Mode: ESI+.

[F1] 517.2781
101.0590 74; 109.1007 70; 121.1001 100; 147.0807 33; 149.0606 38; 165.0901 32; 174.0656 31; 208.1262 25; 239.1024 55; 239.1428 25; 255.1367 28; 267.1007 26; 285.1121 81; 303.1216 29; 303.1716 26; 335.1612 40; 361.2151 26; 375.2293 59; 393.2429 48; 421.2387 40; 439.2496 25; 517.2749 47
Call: Tentative composition C29H41O8+. (p = 0.57). Retention 435 s.
Possible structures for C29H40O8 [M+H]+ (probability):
Lucidenic acid E, CC(=O)OC1C(=O)C2=C(C(=O)CC3C2(C)CCC(O)C3(C)C)C2(C)C(=O)CC(C(C)CCC(=O)O)C12C: 0.20
not listed: 0.80
Peak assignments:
517.2749: precursor
439.2496: C27H35O5+
421.2387: C27H33O4+
393.2429: C26H33O3+
375.2293: C26H31O2+
303.1216: C17H19O5+
285.1121: C17H17O4+
267.1007: C17H15O3+
255.1367: C17H19O2+
239.1428: C17H19O+
165.0901: C10H13O2+
147.0807: C10H11O+
109.1007: C8H13+
101.0590: C5H9O2+

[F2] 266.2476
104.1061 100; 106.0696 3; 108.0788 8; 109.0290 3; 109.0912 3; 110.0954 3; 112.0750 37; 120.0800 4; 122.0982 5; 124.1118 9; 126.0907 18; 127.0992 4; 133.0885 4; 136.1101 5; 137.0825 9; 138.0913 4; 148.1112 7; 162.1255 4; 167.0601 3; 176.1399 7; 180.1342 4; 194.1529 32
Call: Formula candidates: C17H32NO+, score 0.64. If C17H32NO+: fragment formulas: 194.1529 C12H20NO+, 138.0913 C8H12NO+, 126.0907 C7H12NO+, 124.1118 C8H14N+, 120.0800 C8H10N+, 112.0750 C6H10NO+, 104.1061 C5H14NO+. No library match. Retention 425 s.

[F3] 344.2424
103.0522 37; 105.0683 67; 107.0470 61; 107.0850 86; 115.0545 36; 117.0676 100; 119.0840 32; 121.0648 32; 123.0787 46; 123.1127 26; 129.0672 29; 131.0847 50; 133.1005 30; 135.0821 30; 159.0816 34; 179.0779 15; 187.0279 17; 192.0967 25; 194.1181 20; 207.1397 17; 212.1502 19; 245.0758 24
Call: Tentative composition C18H34NO5+. Retention 419 s.

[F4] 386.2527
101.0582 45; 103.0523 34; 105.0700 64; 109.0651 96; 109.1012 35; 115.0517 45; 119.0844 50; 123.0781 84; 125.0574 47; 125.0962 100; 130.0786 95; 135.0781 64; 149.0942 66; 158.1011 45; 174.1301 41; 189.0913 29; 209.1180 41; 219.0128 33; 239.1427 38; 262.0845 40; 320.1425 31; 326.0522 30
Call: Tentative composition C20H36NO6+. (p = 0.59). Retention 431 s.
Peak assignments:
239.1427: C17H19O+
209.1180: C12H17O3+
189.0913: C12H13O2+
149.0942: C10H13O+
125.0962: C8H13O+
119.0844: C9H11+
109.1012: C8H13+
109.0651: C7H9O+
105.0700: C8H9+
101.0582: C5H9O2+

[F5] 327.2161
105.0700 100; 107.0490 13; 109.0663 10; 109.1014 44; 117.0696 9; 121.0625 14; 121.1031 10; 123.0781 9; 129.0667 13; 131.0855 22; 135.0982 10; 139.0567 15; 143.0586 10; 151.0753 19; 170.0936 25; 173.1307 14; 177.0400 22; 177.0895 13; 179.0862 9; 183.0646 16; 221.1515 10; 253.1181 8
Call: Tentative composition C18H31O5+. This spectrum alone may not be enough to confirm it. (p = 0.58). Retention 420 s.
Peak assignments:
221.1515: C14H21O2+
183.0646: C9H11O4+
179.0862: C14H11+
177.0895: C11H13O2+
173.1307: C13H17+
151.0753: C9H11O2+
131.0855: C10H11+
117.0696: C9H9+
109.1014: C8H13+
107.0490: C7H7O+
105.0700: C8H9+

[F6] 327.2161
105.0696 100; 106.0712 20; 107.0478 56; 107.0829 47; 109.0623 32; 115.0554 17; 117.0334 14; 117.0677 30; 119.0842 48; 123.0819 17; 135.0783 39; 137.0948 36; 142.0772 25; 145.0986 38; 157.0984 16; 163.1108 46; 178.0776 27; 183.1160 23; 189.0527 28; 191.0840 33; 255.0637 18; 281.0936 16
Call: Tentative composition C18H31O5+. Retention 419 s.

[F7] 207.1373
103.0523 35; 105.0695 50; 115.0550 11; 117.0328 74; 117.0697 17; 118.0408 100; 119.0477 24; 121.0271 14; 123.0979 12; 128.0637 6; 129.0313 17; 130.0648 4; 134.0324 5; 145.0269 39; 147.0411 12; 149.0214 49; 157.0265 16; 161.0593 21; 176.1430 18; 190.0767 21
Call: Composition C13H19O2+; not identified further. Some main peaks are unassigned, so the spectrum may be mixed. Retention 421 s.

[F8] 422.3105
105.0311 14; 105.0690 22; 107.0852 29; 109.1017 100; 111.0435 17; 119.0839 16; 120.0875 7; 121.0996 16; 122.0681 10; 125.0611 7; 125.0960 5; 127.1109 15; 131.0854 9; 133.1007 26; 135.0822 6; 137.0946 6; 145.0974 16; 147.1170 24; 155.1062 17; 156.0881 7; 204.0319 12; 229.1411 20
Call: Fragments with one fitting formula: 147.1170 C11H15+, 131.0854 C10H11+, 109.1017 C8H13+, 107.0852 C8H11+. No formula scored well. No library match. Retention 419 s.

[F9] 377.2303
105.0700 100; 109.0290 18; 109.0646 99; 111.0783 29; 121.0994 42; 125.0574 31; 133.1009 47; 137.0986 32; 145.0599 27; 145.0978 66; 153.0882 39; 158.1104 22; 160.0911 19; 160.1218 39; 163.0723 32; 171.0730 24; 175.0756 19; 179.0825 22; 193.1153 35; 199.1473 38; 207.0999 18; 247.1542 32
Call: Ion C22H33O5+, likely [M+H]+ of C22H32O5; structure open. A better scan would help confirm this. (p = 0.73). Retention 430 s.
Possible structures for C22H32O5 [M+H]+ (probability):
CC1CC2C(C(O)CC3(C)C2CCC3(O)C(=O)CO)C2(C)CCC(=O)C=C12: 0.15
16-Methylhydrocortisone, CC1CC2C3CCC4=CC(=O)CCC4(C)C3C(O)CC2(C)C1(O)C(=O)CO: 0.07
CC1(O)CC2(C)C(CCC2(O)C(=O)CO)C2CCC3=CC(=O)CCC3(C)C21: 0.03
not listed: 0.75
Peak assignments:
247.1542: C12H23O5+
207.0999: C12H15O3+
199.1473: C15H19+
175.0756: C11H11O2+
109.0646: C7H9O+
109.0290: C6H5O2+
105.0700: C8H9+

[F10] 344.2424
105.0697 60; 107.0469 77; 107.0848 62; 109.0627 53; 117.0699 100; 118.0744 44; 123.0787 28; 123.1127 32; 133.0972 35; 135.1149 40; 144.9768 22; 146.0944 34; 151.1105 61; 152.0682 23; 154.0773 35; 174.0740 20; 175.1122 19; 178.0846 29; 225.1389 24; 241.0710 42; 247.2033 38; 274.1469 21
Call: Tentative composition C18H34NO5+. (p = 0.59). Retention 422 s.
Peak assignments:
247.2033: C17H27O+
178.0846: C10H12NO2+
175.1122: C12H15O+
174.0740: C7H12NO4+
151.1105: C10H15O+
135.1149: C10H15+
123.0787: C8H11O+
117.0699: C9H9+
107.0848: C8H11+
105.0697: C8H9+

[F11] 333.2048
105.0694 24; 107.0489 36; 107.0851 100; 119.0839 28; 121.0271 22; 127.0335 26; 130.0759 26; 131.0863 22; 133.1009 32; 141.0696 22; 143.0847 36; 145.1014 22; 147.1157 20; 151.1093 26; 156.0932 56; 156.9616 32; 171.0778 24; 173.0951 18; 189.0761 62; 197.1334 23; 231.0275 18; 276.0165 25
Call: Ion C20H29O4+, likely [M+H]+ of C20H28O4; structure open. (p = 0.81). Retention 432 s.
Peak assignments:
197.1334: C15H17+
173.0951: C12H13O+
147.1157: C11H15+
145.1014: C11H13+
143.0847: C11H11+
141.0696: C11H9+
131.0863: C10H11+
121.0271: C7H5O2+
119.0839: C9H11+
107.0851: C8H11+
107.0489: C7H7O+
105.0694: C8H9+

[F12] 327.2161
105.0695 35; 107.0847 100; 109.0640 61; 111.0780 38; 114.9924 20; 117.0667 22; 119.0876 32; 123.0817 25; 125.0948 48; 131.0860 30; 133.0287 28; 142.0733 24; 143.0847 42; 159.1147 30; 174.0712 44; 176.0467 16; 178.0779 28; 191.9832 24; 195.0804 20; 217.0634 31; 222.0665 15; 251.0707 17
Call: Tentative composition C18H31O5+. Retention 411 s.

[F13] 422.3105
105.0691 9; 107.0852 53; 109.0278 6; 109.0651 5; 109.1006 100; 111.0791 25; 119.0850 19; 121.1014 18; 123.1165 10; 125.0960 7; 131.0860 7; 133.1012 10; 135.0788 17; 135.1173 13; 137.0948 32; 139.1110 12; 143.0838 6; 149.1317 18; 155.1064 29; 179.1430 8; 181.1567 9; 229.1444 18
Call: Formula candidates: C21H44NO7+, score 0.73. The first would be C21H40O7 as [M+NH4]+. If C21H44NO7+: fragments: 229.1444 C12H21O4+, 181.1567 C12H21O+, 179.1430 C12H19O+, 155.1064 C9H15O2+, 149.1317 C11H17+, 143.0838 C11H11+, 139.1110 C9H15O+, 137.0948 C9H13O+, 135.1173 C10H15+, 135.0788 C9H11O+, 131.0860 C10H11+, 125.0960 C8H13O+, 123.1165 C9H15+, 119.0850 C9H11+, 111.0791 C7H11O+, 109.1006 C8H13+, 109.0651 C7H9O+, 109.0278 C6H5O2+, 107.0852 C8H11+, 105.0691 C8H9+. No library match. Retention 416 s.

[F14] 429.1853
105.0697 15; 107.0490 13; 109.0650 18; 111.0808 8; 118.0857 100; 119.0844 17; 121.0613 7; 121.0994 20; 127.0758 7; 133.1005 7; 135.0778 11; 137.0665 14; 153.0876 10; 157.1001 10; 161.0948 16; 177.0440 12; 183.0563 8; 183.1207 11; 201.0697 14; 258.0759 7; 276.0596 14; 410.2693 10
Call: Fragments with one fitting formula: 127.0758 C7H11O2+, 118.0857 C5H12NO2+, 105.0697 C8H9+. No formula scored well. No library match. Retention 414 s.

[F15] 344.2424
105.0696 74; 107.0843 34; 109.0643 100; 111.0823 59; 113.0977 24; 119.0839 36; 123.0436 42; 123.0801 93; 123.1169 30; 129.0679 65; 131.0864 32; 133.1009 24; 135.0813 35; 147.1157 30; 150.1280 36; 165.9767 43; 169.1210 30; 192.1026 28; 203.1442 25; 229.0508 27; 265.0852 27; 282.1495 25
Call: Tentative composition C18H34NO5+. (p = 0.59). Retention 423 s.
Peak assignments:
169.1210: C10H17O2+
150.1280: C10H16N+
147.1157: C11H15+
135.0813: C9H11O+
131.0864: C10H11+
123.1169: C9H15+
123.0801: C8H11O+
123.0436: C7H7O2+
119.0839: C9H11+
109.0643: C7H9O+
107.0843: C8H11+
105.0696: C8H9+

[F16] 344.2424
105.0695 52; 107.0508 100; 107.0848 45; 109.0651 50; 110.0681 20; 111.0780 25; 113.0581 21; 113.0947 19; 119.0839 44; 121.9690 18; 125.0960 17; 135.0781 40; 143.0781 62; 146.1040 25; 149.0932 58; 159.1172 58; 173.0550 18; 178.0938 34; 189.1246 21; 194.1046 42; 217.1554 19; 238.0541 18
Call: Fragments with one fitting formula: 159.1172 C12H15+, 105.0695 C8H9+. No formula scored well. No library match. Retention 424 s.

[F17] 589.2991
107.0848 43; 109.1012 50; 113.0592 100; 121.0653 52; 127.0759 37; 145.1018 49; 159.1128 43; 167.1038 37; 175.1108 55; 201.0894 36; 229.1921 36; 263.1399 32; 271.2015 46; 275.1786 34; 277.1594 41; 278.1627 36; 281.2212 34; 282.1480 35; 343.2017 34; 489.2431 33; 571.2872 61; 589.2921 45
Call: Losses from the precursor: H2O to 571.2872. Fragments with one fitting formula: 145.1018 C11H13+, 127.0759 C7H11O2+, 121.0653 C8H9O+, 109.1012 C8H13+. No formula scored well. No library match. Retention 413 s.

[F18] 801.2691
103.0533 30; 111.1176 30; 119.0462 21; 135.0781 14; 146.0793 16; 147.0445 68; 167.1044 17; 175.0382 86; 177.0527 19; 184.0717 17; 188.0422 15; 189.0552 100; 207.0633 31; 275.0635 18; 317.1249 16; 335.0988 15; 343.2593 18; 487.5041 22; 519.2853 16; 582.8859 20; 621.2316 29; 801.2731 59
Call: Fragments with one fitting formula: 146.0793 C6H12NO3+, 111.1176 C8H15+. No formula scored well. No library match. Retention 409 s.

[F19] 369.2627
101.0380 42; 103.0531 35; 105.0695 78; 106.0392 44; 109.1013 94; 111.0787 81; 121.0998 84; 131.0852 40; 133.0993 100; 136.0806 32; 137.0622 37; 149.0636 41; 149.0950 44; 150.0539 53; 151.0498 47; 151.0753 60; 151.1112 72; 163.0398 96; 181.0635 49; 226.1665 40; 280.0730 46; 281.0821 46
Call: Tentative composition C21H37O5+. (p = 0.85). Retention 418 s.
Peak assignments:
163.0398: C9H7O3+
151.1112: C10H15O+
151.0753: C9H11O2+
149.0950: C10H13O+
131.0852: C10H11+
111.0787: C7H11O+
109.1013: C8H13+
105.0695: C8H9+
103.0531: C8H7+
101.0380: C8H5+

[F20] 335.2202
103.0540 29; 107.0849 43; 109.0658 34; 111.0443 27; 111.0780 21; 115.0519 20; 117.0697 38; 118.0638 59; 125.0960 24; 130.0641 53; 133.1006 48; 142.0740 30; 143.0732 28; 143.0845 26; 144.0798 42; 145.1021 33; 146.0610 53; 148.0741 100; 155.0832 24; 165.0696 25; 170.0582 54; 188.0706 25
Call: Tentative composition C20H31O4+. Retention 427 s.

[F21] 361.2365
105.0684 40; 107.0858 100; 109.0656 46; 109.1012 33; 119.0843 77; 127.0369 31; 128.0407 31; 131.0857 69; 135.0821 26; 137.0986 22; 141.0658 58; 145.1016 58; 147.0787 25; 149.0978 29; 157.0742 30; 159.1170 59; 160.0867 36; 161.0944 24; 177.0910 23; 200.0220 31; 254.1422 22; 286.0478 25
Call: Ion C22H33O4+, likely [M+H]+ of C22H32O4; structure open. (p = 0.74). Retention 435 s.
Peak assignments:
177.0910: C11H13O2+
161.0944: C11H13O+
159.1170: C12H15+
147.0787: C10H11O+
145.1016: C11H13+
131.0857: C10H11+
119.0843: C9H11+
109.1012: C8H13+
109.0656: C7H9O+
107.0858: C8H11+
105.0684: C8H9+

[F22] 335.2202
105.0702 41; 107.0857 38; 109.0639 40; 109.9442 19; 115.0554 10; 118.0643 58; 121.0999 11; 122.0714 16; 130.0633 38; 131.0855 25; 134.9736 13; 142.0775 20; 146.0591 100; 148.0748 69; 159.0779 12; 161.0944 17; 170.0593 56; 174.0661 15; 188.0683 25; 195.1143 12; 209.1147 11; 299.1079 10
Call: Composition C20H31O4+; not identified further. A better scan would help confirm this. Some main peaks are unassigned, so the spectrum may be mixed. Retention 427 s.

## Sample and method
Source: Oldenlandia diffusa
MS platform: 6545 Q-TOF LC/MS
Preparation in this study: 50% ethanol extract; LC-Q-TOF (Agilent 6545), positive ion mode, data-dependent acquisition.
Material: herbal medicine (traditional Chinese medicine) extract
Extract: 50% ethanol
Data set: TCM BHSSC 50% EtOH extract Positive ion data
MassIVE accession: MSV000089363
